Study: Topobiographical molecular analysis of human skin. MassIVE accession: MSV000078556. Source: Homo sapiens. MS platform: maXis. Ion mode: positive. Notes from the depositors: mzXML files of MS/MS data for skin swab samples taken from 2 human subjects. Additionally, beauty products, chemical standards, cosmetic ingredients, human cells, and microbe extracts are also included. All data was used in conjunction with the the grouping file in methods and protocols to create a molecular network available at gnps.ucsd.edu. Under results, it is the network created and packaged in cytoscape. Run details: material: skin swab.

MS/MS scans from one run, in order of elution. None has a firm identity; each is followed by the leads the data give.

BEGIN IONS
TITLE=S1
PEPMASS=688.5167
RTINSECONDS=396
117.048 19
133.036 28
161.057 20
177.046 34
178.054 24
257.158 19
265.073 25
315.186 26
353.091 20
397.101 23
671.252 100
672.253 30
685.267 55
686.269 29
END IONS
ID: Tentative composition C34H74NO12+. A better scan would help confirm this.

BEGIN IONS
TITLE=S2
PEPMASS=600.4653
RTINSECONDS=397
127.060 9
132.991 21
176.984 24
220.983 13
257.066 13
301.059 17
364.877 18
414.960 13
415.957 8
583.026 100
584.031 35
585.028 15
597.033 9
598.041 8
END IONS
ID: Tentative composition C30H66NO10+. A better scan would help confirm this.

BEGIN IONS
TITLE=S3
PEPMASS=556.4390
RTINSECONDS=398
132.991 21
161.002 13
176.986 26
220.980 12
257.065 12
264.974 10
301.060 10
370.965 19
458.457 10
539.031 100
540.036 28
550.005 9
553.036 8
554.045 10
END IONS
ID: Tentative composition C28H62NO9+. A better scan would help confirm this. Some main peaks are unassigned, so the spectrum may be mixed.

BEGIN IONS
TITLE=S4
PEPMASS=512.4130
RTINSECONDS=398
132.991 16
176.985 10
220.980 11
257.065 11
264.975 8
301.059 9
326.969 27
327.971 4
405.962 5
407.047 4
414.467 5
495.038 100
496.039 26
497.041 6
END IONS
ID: Tentative composition C26H58NO8+. A better scan would help confirm this. Some main peaks are unassigned, so the spectrum may be mixed.

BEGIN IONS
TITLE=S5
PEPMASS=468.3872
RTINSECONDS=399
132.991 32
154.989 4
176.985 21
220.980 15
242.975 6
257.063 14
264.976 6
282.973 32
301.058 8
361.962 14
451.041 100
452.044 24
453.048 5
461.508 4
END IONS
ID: Tentative composition C24H54NO7+. A better scan would help confirm this. Some main peaks are unassigned, so the spectrum may be mixed.

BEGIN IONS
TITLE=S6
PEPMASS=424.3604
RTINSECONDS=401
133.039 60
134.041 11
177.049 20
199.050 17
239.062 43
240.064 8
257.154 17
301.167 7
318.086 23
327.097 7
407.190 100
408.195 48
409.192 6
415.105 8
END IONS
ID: Tentative composition C22H50NO6+. A better scan would help confirm this. Some main peaks are unassigned, so the spectrum may be mixed.

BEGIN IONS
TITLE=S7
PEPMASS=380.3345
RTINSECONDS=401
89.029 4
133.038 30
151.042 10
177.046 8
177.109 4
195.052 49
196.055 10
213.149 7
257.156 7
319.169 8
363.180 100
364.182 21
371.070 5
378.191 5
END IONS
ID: Tentative composition C20H46NO5+. A better scan would help confirm this. Some main peaks are unassigned, so the spectrum may be mixed.

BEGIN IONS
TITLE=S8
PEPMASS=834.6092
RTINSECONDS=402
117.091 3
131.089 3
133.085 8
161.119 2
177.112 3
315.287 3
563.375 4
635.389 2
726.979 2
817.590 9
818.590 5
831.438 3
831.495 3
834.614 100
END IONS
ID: Tentative composition C41H88NO15+. A better scan would help confirm this.

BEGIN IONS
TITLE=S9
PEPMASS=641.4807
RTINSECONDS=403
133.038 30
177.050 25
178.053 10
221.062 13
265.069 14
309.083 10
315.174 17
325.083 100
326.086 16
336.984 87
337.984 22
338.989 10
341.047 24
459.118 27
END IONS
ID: Ion formula C33H69O11+; adduct and structure open. A better scan would help confirm this.

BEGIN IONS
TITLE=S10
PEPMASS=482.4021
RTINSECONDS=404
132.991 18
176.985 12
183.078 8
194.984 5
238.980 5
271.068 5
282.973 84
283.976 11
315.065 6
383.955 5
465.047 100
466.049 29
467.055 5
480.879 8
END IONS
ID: Tentative composition C25H56NO7+. A better scan would help confirm this. Some main peaks are unassigned, so the spectrum may be mixed.

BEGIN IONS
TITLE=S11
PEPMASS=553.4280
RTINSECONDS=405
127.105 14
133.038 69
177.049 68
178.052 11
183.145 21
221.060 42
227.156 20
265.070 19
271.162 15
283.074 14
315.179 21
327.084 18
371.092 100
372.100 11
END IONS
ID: Tentative composition C29H61O9+. A better scan would help confirm this. Some main peaks are unassigned, so the spectrum may be mixed.

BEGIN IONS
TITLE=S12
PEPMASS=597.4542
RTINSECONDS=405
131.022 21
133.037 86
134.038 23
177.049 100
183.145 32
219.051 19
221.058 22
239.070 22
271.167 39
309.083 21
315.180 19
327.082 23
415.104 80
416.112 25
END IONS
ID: Tentative composition C31H65O10+. A better scan would help confirm this. Some main peaks are unassigned, so the spectrum may be mixed.

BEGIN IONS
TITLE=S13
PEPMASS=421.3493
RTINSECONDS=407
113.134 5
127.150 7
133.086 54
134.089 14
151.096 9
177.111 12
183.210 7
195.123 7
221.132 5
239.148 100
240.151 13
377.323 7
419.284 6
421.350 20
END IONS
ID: C23H49O6+; most likely C23H48O6 as [M+H]+. No structure assigned. (p = 0.73).
Ranked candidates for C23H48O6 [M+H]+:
2-[2-[2-[2-(2-tridecoxyethoxy)ethoxy]ethoxy]ethoxy]ethanol, CCCCCCCCCCCCCOCCOCCOCCOCCOCCO (0.20)
CC(C)CCCCCCCCCCOCCOCCOCCOCCOCCO (0.06)
other (0.74)

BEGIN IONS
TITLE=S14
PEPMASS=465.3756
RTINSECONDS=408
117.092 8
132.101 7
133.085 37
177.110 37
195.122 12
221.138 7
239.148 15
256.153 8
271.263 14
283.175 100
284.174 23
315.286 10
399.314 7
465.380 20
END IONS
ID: Tentative composition C25H53O7+. A better scan would help confirm this. (p = 0.76).
Ranked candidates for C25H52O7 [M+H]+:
CCCCCCCCCCCCCOCCOCCOCCOCCOCCOCCO (0.21)
CCCCCCCCC(CCCC)OCCOCCOCCOCCOCCOCCO (0.05)
CCCCCCCC(CCCCC)OCCOCCOCCOCCOCCOCCO (0.05)
CC(C)CCCCCCCCCCOCCOCCOCCOCCOCCOCCO (0.04)
CCCCCCC(CCCCC)COCCOCCOCCOCCOCCOCCO (0.04)
other (0.61)

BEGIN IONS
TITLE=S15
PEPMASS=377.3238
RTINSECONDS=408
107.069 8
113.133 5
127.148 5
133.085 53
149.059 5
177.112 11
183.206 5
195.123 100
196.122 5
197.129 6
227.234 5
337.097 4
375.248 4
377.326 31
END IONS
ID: Tentatively 2-[2-[2-(2-tridecoxyethoxy)ethoxy]ethoxy]ethanol, CCCCCCCCCCCCCOCCOCCOCCOCCO or a related isomer (C21H44O5, [M+H]+). Class: Organooxygen compounds. (p = 0.51).
Ranked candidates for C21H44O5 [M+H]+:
2-[2-[2-(2-tridecoxyethoxy)ethoxy]ethoxy]ethanol, CCCCCCCCCCCCCOCCOCCOCCOCCO (0.51)
other (0.49)

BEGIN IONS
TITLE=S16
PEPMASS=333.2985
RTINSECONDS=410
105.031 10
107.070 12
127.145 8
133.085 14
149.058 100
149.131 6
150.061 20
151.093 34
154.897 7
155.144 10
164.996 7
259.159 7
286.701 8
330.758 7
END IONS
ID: Ion formula C19H41O4+; adduct and structure open. A better scan would help confirm this. Some main peaks are unassigned, so the spectrum may be mixed.

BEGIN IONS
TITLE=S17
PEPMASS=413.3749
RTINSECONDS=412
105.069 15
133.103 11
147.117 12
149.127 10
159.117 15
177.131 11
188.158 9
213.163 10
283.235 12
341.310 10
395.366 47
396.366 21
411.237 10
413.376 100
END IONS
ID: Losses from the precursor: H2O to 395.366. Ion formula C29H49O+; adduct and structure open. A better scan would help confirm this.

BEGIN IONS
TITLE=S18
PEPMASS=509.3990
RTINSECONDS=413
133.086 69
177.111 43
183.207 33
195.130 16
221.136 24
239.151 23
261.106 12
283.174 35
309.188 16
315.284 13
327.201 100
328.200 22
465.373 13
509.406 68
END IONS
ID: Tentative composition C27H57O8+. A better scan would help confirm this. (p = 0.68).
Ranked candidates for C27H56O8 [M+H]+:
CCCCCCCCCCCCCOCCOCCOCCOCCOCCOCCOCCO (0.17)
CC(C)CCCCCCCCCCOCCOCCOCCOCCOCCOCCOCCO (0.07)
other (0.76)

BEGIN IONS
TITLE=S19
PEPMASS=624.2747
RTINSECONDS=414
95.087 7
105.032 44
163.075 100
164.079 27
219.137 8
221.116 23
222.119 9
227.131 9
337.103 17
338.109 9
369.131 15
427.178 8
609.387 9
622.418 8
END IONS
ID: C34H42NO10+; most likely C34H38O10 as [M+NH4]+. No structure assigned. Class: Benzene and substituted derivatives. A better scan would help confirm this. (p = 0.85)

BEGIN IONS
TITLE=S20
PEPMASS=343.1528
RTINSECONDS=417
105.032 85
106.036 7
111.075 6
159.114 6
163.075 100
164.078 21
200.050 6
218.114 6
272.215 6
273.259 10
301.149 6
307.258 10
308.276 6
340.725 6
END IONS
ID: Tentatively Di(propylene glycol) dibenzoate, CC(COCC(C)OC(=O)c1ccccc1)OC(=O)c1ccccc1 or a related isomer (C20H22O5, [M+H]+). A better scan would help confirm this. (p = 0.51).
Ranked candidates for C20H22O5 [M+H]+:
Di(propylene glycol) dibenzoate, CC(COCC(C)OC(=O)c1ccccc1)OC(=O)c1ccccc1 (0.33)
2-(2-benzoyloxypropoxy)propyl benzoate, CC(COC(=O)c1ccccc1)OCC(C)OC(=O)c1ccccc1 (0.19)
3-(3-benzoyloxypropoxy)propyl benzoate, O=C(OCCCOCCCOC(=O)c1ccccc1)c1ccccc1 (0.10)
3-(2-benzoyloxypropoxy)propyl benzoate, CC(COCCCOC(=O)c1ccccc1)OC(=O)c1ccccc1 (0.03)
other (0.35)

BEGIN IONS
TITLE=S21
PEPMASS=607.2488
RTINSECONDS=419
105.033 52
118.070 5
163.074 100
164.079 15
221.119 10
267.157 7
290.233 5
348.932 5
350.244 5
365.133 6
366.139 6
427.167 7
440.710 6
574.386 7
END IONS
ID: Tentative composition C34H39O10+. Another ion of the same compound would help confirm this. (p = 0.66)

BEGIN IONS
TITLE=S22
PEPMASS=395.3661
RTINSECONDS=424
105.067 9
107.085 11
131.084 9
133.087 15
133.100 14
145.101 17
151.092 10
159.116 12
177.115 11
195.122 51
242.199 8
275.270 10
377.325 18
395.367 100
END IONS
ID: Tentative composition C29H47+. A better scan would help confirm this.

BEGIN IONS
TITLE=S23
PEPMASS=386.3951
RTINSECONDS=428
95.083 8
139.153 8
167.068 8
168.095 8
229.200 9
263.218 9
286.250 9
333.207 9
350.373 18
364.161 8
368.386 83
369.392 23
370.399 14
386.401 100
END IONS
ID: Losses from the precursor: H2O to 368.386, 2 H2O to 350.373. Tentative composition C24H52NO2+. A better scan would help confirm this. (p = 0.79)

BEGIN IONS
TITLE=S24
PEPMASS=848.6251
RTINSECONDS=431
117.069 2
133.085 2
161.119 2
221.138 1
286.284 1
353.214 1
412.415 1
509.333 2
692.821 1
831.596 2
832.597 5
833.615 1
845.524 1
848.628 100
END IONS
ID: Losses from the precursor: NH3 to 831.596. Ion formula C42H90NO15+; adduct and structure open. Class: Organooxygen compounds. A better scan would help confirm this. (p = 0.95)

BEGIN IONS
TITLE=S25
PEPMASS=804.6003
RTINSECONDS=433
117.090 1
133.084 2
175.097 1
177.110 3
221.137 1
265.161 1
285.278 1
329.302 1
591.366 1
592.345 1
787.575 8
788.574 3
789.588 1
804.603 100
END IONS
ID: Losses from the precursor: NH3 to 787.575. Tentative composition C40H86NO14+. Class: Organooxygen compounds. A better scan would help confirm this. (p = 0.89)

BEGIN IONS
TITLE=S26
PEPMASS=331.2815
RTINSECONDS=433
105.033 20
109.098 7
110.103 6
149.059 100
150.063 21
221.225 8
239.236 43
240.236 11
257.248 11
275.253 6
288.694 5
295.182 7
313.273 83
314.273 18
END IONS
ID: Ion formula C19H39O4+; adduct and structure open.

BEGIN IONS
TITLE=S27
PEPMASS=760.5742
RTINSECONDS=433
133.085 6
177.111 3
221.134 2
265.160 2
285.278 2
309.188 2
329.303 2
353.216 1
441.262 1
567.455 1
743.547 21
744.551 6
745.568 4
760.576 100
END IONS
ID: Losses from the precursor: NH3 to 743.547. Tentative composition C38H82NO13+. (p = 0.52).
Ranked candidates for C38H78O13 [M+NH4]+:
CCCCCCCCCCCCCCOCCOCCOCCOCCOCCOCCOCCOCCOCCOCCOCCOCCO (0.38)
other (0.62)

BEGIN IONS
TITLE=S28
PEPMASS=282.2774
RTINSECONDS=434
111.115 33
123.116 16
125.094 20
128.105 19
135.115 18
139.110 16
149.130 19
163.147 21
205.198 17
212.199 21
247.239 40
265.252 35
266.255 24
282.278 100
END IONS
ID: Losses from the precursor: NH3 to 265.252, H2O + NH3 to 247.239. Tentatively the lipid FA 18:1 amide (C18H35NO, [M+H]+). A better scan would help confirm this. (p = 0.63)

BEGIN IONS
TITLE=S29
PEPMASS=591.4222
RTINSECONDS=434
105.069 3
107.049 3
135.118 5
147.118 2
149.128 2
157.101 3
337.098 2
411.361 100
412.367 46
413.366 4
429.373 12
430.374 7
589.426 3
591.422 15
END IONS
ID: Losses from the precursor: C6H12O6 to 411.361. Tentatively CCC(CCC(C)C1CCC2C3C(=O)C=C4CC(OC5OC(CO)C(O)C(O)C5O)CCC4(C)C3CCC12C)C(C)C or a related isomer (C35H58O7, [M+H]+). Class: Steroids and steroid derivatives. (p = 0.58).
Ranked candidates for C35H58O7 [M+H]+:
CCC(CCC(C)C1CCC2C3C(=O)C=C4CC(OC5OC(CO)C(O)C(O)C5O)CCC4(C)C3CCC12C)C(C)C (0.58)
other (0.42)
